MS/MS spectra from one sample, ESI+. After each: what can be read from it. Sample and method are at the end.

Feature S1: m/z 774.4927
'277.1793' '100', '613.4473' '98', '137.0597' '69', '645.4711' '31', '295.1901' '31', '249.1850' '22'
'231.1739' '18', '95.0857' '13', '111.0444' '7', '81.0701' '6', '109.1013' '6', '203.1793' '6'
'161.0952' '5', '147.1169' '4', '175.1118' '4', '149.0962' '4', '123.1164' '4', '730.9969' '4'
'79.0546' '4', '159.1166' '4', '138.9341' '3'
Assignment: Fragments with one fitting formula: 111.0444 C6H7O2+, 109.1013 C8H13+, 95.0857 C7H11+, 81.0701 C6H9+. RT = 7.2 min

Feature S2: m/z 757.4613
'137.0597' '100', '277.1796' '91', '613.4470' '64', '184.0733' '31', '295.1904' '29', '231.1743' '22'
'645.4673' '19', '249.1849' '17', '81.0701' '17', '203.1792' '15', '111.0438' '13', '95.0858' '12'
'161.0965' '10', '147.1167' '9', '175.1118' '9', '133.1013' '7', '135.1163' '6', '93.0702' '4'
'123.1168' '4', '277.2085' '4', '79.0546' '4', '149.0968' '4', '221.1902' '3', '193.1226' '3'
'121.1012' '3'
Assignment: Fragments with one fitting formula: 147.1167 C11H15+, 135.1163 C10H15+, 133.1013 C10H13+, 95.0858 C7H11+, 81.0701 C6H9+. RT = 7.2 min

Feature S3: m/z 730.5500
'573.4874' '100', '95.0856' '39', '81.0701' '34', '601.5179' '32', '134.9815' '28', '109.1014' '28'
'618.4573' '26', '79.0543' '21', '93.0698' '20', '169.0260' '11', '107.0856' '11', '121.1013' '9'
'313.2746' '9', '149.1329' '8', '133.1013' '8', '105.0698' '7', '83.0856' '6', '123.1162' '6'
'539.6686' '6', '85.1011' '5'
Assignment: Fragments with one fitting formula: 149.1329 C11H17+, 133.1013 C10H13+, 123.1162 C9H15+, 121.1013 C9H13+, 109.1014 C8H13+, 107.0856 C8H11+, 105.0698 C8H9+, 95.0856 C7H11+, 93.0698 C7H9+, 85.1011 C6H13+, 83.0856 C6H11+, 81.0701 C6H9+, 79.0543 C6H7+. RT = 7.2 min

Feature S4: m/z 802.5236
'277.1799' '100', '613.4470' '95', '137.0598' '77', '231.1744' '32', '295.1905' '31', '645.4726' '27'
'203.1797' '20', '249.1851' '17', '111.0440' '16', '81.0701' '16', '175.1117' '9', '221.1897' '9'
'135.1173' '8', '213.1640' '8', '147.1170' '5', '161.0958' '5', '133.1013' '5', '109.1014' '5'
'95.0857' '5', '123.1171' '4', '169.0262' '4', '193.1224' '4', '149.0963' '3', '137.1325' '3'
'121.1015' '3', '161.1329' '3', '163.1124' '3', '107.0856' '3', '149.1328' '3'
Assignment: Fragments with one fitting formula: 147.1170 C11H15+, 135.1173 C10H15+, 81.0701 C6H9+. RT = 7.3 min

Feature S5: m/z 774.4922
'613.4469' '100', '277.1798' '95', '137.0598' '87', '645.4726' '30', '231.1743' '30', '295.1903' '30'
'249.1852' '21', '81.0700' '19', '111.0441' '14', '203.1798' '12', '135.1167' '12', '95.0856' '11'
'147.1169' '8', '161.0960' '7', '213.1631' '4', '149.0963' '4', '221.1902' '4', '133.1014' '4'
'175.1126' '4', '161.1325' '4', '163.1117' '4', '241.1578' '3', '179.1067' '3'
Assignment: Fragments with one fitting formula: 147.1169 C11H15+, 135.1167 C10H15+, 95.0856 C7H11+, 81.0700 C6H9+. RT = 7.3 min

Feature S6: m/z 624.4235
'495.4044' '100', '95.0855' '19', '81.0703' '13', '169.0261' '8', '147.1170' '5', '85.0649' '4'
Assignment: Ion formula probably C31H63NO9P+. RT = 7.3 min.
Annotated peaks: 81.0703: C6H9+ | 85.0649: C5H9O+ | 95.0855: C7H11+ | 147.1170: C11H15+ | 169.0261: C4H10O5P+ | 495.4044: C30H55O5+

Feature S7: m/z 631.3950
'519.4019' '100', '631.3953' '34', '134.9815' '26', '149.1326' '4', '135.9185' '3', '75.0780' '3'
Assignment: Ion C31H61NaO9P+, likely [M+Na]+ of C31H61O9P; structure open. This ion alone may not settle the call. RT = 7.3 min.
Annotated peaks: 134.9815: CH5NaO4P+ | 519.4019: C30H56NaO5+ | 631.3953: C31H61NaO9P+ (precursor)

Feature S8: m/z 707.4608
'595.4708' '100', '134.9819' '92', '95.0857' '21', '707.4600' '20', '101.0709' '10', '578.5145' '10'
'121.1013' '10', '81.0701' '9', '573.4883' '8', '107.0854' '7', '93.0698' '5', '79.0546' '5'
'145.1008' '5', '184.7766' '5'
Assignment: Ion C38H69NaO8P+, likely [M+Na]+ of C38H69O8P; structure open. Class: Glycerophospholipids. RT = 7.3 min.
Structure candidates for C38H69O8P [M+Na]+, most likely first: CCC=CCC=CCC=CCCCCCCCC(=O)OC(COC(=O)CCCCCCCCCCCCCCC)COP(=O)(O)OC (0.30) | CCC=CCC=CCC=CCCCCCCCC(=O)OCC(COP(=O)(O)OC)OC(=O)CCCCCCCCCCCCCCC (in silico) (0.04) | CCCCC=CCC=CCCCCCCCC(=O)OC(COC(=O)CCCCCCCC=CCCCCCCC)COP(=O)(O)OC (0.03) | something else (0.63)
Annotated peaks: 79.0546: C6H7+ | 81.0701: C6H9+ | 93.0698: C7H9+ | 95.0857: C7H11+ | 107.0854: C8H11+ | 121.1013: C9H13+ | 134.9819: CH5NaO4P+ | 145.1008: C11H13+ | 707.4600: C38H69NaO8P+ (precursor)

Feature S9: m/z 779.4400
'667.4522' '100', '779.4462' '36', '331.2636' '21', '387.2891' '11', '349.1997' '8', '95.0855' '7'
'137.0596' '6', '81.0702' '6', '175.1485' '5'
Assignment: Fragments with one fitting formula: 95.0855 C7H11+, 81.0702 C6H9+. RT = 7.3 min

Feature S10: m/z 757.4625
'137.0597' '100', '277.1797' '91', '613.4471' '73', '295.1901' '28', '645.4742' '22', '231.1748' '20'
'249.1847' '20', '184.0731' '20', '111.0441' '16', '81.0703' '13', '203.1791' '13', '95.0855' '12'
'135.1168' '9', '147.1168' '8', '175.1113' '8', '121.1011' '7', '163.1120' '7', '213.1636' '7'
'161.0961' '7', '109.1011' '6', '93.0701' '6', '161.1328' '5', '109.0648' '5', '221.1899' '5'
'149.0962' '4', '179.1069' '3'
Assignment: Fragments with one fitting formula: 163.1120 C11H15O+, 161.1328 C12H17+, 147.1168 C11H15+, 135.1168 C10H15+, 121.1011 C9H13+, 111.0441 C6H7O2+, 109.1011 C8H13+, 95.0855 C7H11+, 93.0701 C7H9+, 81.0703 C6H9+. RT = 7.4 min

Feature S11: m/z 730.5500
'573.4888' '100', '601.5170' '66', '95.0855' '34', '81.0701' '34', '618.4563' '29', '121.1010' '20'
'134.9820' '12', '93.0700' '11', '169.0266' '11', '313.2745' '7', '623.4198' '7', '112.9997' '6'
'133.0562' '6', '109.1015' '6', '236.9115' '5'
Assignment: Fragments with one fitting formula: 121.1010 C9H13+, 109.1015 C8H13+, 95.0855 C7H11+, 93.0700 C7H9+, 81.0701 C6H9+. RT = 7.4 min

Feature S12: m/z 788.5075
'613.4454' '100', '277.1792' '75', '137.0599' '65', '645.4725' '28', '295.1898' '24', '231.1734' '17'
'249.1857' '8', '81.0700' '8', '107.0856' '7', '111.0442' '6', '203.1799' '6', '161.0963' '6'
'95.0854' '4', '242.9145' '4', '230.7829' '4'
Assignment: Fragments with one fitting formula: 111.0442 C6H7O2+, 107.0856 C8H11+, 81.0700 C6H9+. RT = 7.4 min

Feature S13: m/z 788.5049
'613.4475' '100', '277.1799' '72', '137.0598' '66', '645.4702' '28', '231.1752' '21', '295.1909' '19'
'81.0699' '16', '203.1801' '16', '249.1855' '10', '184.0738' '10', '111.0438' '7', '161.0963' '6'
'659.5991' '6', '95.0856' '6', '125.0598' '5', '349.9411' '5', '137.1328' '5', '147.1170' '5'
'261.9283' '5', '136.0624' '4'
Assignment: Fragments with one fitting formula: 95.0856 C7H11+, 81.0699 C6H9+. RT = 7.4 min

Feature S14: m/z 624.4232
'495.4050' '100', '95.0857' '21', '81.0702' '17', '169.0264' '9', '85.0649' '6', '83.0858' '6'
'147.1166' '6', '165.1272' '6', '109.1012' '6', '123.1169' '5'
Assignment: Ion formula probably C31H63NO9P+. RT = 7.4 min.
Annotated peaks: 81.0702: C6H9+ | 83.0858: C6H11+ | 85.0649: C5H9O+ | 95.0857: C7H11+ | 109.1012: C8H13+ | 123.1169: C9H15+ | 147.1166: C11H15+ | 165.1272: C11H17O+ | 169.0264: C4H10O5P+ | 495.4050: C30H55O5+

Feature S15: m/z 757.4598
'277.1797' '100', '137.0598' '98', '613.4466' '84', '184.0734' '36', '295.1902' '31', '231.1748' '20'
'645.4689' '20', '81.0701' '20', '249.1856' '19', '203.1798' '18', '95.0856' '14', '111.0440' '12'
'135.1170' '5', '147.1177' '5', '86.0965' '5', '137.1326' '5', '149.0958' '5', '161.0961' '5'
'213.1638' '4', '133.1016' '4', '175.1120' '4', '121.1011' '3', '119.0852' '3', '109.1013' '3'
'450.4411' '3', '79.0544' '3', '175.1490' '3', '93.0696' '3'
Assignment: Fragments with one fitting formula: 147.1177 C11H15+, 135.1170 C10H15+, 95.0856 C7H11+, 81.0701 C6H9+. RT = 7.4 min

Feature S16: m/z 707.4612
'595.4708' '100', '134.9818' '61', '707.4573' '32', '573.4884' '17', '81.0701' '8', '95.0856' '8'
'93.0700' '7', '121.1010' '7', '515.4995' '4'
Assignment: Ion C38H69NaO8P+, likely [M+Na]+ of C38H69O8P; structure open. RT = 7.4 min

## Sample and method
Organism or sample type: Cucumis melo
Instrument: q-exactive
Study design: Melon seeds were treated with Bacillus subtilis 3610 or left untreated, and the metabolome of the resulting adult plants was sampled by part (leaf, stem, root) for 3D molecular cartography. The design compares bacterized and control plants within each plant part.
Sample: treatment: untreated seeds (control); time: 45 days plant; material: leaf
Study: Bacterized plants 2 - control and 3610
Tags: Bacillus, melon
